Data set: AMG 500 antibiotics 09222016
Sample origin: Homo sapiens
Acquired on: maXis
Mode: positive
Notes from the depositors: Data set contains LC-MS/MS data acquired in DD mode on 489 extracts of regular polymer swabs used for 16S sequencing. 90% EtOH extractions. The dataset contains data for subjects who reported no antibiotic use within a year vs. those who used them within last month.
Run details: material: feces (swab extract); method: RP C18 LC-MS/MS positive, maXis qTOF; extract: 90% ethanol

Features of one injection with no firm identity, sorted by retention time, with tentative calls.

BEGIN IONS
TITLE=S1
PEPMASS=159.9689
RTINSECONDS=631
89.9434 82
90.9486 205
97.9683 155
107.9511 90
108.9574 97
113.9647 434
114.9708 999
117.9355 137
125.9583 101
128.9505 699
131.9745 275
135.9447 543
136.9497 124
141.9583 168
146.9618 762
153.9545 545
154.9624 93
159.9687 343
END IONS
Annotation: Reads as inorganic or metal-containing ion. (p = 0.80)

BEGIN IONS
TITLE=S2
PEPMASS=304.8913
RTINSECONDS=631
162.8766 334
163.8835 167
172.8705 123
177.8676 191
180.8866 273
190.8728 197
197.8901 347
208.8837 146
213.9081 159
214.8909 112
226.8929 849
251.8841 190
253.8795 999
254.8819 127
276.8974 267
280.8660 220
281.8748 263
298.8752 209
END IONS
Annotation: Reads as inorganic or metal-containing ion. A better scan would help confirm this. (p = 0.78)

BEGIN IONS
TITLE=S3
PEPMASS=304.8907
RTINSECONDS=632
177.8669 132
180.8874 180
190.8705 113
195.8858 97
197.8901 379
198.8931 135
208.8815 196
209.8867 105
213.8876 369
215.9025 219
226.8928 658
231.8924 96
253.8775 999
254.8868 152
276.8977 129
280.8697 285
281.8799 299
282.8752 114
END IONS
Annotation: Reads as inorganic or metal-containing ion. (p = 0.80)

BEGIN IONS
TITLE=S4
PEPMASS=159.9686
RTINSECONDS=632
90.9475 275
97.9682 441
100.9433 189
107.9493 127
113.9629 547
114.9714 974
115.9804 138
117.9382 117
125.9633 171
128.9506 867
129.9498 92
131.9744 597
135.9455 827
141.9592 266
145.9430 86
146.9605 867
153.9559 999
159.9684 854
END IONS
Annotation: Reads as inorganic or metal-containing ion. (p = 0.80)

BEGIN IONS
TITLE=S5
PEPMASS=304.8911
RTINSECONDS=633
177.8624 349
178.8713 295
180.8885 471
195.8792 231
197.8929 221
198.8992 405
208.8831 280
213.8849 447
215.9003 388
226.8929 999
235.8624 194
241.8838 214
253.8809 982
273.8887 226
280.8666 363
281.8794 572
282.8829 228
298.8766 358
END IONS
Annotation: Reads as inorganic or metal-containing ion. (p = 0.80)

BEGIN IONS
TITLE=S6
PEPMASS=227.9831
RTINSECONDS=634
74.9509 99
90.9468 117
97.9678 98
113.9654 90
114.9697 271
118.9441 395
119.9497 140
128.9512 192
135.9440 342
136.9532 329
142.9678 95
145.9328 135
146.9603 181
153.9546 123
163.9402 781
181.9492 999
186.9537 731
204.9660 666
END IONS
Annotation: Reads as inorganic or metal-containing ion. (p = 0.80)

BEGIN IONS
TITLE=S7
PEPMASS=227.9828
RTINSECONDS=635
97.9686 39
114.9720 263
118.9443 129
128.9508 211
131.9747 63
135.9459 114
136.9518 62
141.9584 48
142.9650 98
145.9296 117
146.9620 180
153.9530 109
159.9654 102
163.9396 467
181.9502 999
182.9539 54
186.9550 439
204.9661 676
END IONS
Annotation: Reads as inorganic or metal-containing ion. (p = 0.80)

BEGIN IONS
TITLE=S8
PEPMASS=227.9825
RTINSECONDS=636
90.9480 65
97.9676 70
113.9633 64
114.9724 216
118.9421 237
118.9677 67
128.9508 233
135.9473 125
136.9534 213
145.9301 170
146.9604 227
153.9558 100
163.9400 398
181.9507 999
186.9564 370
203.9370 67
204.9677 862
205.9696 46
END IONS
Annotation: Reads as inorganic or metal-containing ion. (p = 0.80)
